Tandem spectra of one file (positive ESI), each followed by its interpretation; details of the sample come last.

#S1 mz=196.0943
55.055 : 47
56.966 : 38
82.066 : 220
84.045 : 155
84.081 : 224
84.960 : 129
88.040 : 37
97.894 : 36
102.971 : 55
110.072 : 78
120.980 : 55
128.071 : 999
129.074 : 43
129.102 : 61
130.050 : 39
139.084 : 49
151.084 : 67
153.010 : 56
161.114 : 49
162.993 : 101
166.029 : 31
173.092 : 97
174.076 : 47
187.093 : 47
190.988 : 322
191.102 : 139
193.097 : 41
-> Small ions: 129.102 C6H13N2O+, 128.071 C6H10NO2+, 84.045 C4H6NO+, 82.066 C5H8N+. No confident formula. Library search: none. tR 98 s.

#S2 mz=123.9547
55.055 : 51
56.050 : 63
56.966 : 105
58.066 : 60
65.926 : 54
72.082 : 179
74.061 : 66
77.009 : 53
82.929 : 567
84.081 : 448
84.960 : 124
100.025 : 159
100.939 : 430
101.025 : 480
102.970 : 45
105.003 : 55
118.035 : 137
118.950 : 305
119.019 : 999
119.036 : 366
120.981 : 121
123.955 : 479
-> No confident formula. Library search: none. tR 99 s.

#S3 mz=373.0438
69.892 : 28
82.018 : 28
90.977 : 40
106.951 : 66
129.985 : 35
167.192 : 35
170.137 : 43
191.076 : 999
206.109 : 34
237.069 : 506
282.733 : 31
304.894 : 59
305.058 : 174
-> Formula candidates: C12H13N4O8S+ 0.17. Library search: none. tR 100 s.

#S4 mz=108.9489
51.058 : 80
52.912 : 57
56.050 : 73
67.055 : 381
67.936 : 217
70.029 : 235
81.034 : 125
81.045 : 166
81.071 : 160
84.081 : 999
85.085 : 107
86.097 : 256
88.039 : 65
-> No confident formula. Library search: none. tR 104 s.

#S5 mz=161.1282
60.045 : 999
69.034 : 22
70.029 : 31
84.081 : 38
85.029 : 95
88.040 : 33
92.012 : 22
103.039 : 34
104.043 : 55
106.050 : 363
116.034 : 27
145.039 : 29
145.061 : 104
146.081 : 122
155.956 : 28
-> Tentative composition C7H17N2O2+. Estimated probability 0.79. tR 105 s.
Assigned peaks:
- 85.029 = C4H5O2+ loss of C3H12N2
- 60.045 = C2H6NO+

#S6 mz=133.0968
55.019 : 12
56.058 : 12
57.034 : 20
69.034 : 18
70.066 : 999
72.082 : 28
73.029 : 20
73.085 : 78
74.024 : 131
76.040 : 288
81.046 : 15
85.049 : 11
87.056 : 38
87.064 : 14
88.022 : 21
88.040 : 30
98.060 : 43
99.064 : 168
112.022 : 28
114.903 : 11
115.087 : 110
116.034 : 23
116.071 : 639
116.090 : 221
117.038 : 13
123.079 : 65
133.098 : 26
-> [M+H]+ of C5H12N2O2, probably Ornithine, NCCCC(N)C(=O)O. Likely class: Carboxylic acids and derivatives. Estimated probability 0.78. tR 106 s.
Possible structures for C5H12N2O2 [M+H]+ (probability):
- Ornithine, NCCCC(N)C(=O)O (0.78)
- other (0.22)
Assigned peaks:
- 133.098 = C5H13N2O2+ (precursor)
- 116.071 = C5H10NO2+ loss of NH3
- 115.087 = C5H11N2O+ loss of H2O
- 98.060 = C5H8NO+ loss of H2O + NH3
- 76.040 = C2H6NO2+ loss of C3H7N
- 74.024 = C2H4NO2+ loss of C3H9N
- 70.066 = C4H8N+ loss of CH5NO2

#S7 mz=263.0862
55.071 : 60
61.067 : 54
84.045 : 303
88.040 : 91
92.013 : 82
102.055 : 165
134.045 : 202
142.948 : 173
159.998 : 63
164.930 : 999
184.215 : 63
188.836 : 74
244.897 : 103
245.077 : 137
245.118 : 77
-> Neutral losses: H2O to 245.077, C5H7NO3 to 134.045. Small ions: 102.055 C4H8NO2+, 88.040 C3H6NO2+, 84.045 C4H6NO+. No confident formula. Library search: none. tR 107 s.

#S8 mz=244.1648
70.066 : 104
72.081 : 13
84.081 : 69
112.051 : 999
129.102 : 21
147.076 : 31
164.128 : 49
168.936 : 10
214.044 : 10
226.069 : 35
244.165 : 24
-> Tentative composition C11H22N3O3+. Likely class: Carboxylic acids and derivatives. Estimated probability 0.60. tR 113 s.
Assigned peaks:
- 244.165 = C11H22N3O3+ (precursor)
- 164.128 = C7H18NO3+ loss of C4H4N2
- 112.051 = C4H6N3O+
- 84.081 = C5H10N+
- 70.066 = C4H8N+

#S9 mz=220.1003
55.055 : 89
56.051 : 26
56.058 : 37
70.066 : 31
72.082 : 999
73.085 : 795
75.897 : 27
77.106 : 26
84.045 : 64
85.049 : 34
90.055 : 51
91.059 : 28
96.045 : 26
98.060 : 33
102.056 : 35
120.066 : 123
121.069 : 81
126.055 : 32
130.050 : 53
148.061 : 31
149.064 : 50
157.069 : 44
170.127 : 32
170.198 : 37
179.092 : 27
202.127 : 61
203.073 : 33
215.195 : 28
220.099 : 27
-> C8H15N2O5+; most likely C8H14N2O5 as [M+H]+. No structure assigned. Likely class: Carboxylic acids and derivatives. The selected precursor is its M+1 isotope peak. Estimated probability 0.93. tR 120 s.

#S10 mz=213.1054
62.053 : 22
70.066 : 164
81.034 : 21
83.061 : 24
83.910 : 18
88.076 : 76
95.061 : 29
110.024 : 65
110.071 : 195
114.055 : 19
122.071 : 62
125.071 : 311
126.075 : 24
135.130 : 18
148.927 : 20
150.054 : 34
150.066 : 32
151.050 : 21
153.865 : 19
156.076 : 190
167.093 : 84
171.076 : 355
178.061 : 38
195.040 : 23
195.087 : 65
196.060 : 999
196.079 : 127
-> Tentative composition C9H14N3O3+. The selected precursor is its M+1 isotope peak. Estimated probability 0.64. tR 122 s.

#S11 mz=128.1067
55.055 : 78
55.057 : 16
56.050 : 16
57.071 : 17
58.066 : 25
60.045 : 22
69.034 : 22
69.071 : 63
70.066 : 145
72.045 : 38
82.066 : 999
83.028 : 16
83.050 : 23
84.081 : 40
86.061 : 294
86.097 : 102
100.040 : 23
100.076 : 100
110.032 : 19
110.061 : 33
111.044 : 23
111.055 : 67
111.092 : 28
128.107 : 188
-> C7H14NO+; most likely C7H13NO as [M+H]+. No structure assigned. Estimated probability 0.72. tR 124 s.
Assigned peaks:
- 128.107 = C7H14NO+ (precursor)
- 100.076 = C5H10NO+ loss of C2H4
- 86.097 = C5H12N+ loss of C2H2O
- 86.061 = C4H8NO+ loss of C3H6
- 82.066 = C5H8N+ loss of C2H6O
- 70.066 = C4H8N+ loss of C3H6O
- 69.071 = C5H9+ loss of C2H5NO
- 55.055 = C4H7+ loss of C3H7NO

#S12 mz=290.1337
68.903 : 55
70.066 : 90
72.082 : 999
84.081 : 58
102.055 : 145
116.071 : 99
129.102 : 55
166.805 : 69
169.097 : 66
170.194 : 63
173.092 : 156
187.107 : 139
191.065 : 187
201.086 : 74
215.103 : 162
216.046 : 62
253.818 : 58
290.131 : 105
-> [M+H]+ of C11H19N3O6; a weak lead is Val-Asp-Gly, CC(C)C(N)C(=O)NC(CC(=O)O)C(=O)NCC(=O)O or something close to it. Estimated probability 0.53. tR 124 s.
Possible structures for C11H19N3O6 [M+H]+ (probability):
- Val-Asp-Gly, CC(C)C(N)C(=O)NC(CC(=O)O)C(=O)NCC(=O)O (0.53)
- other (0.47)
Assigned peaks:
- 215.103 = C9H15N2O4+ loss of C2H5NO2
- 187.107 = C8H15N2O3+
- 173.092 = C7H13N2O3+
- 169.097 = C8H13N2O2+
- 129.102 = C6H13N2O+
- 116.071 = C5H10NO2+
- 102.055 = C4H8NO2+
- 84.081 = C5H10N+
- 72.082 = C4H10N+
- 70.066 = C4H8N+

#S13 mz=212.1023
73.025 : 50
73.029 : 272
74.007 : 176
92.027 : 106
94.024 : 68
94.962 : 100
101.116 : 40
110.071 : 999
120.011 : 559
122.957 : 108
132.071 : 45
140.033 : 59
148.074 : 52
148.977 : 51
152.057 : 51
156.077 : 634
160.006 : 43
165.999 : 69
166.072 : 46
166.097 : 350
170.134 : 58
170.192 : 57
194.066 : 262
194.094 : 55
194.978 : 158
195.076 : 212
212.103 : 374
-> [M+H]+ of C9H13N3O3; best candidate, uncertain: N-Acetyl-3-methylhistidine, CC(=O)NC(Cc1cncn1C)C(=O)O. Likely class: Carboxylic acids and derivatives. This scan alone may not settle the call. Estimated probability 0.54. tR 126 s.
Possible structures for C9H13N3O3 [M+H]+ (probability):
- N-Acetyl-3-methylhistidine, CC(=O)NC(Cc1cncn1C)C(=O)O (0.54)
- N-Acetyl-1-methyl-histidine, CC(=O)NC(Cc1cn(C)cn1)C(=O)O (0.12)
- other (0.34)
Assigned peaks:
- 212.103 = C9H14N3O3+ (precursor)
- 195.076 = C9H11N2O3+ loss of NH3
- 194.094 = C9H12N3O2+ loss of H2O
- 166.097 = C8H12N3O+ loss of CH2O2
- 156.077 = C6H10N3O2+ loss of C3H4O
- 110.071 = C5H8N3+
- 92.027 = C6H4O+•
- 73.029 = C3H5O2+

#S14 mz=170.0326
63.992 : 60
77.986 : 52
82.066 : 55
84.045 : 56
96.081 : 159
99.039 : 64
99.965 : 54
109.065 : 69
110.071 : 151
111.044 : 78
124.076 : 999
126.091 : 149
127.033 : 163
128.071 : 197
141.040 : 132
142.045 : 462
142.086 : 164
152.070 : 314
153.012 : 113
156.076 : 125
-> No confident formula. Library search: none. tR 128 s.

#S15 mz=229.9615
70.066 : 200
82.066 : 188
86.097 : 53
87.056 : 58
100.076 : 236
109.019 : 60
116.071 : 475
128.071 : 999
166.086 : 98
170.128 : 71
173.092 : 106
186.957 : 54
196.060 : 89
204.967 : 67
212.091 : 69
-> No confident formula. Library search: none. tR 133 s.

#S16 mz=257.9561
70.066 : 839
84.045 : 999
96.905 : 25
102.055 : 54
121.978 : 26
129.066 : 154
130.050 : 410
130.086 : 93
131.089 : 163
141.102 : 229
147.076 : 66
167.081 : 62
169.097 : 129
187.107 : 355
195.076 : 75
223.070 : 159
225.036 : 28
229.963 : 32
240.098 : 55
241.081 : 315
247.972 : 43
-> No confident formula. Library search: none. tR 133 s.

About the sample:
Mass spectrometer: Q Exactive
Run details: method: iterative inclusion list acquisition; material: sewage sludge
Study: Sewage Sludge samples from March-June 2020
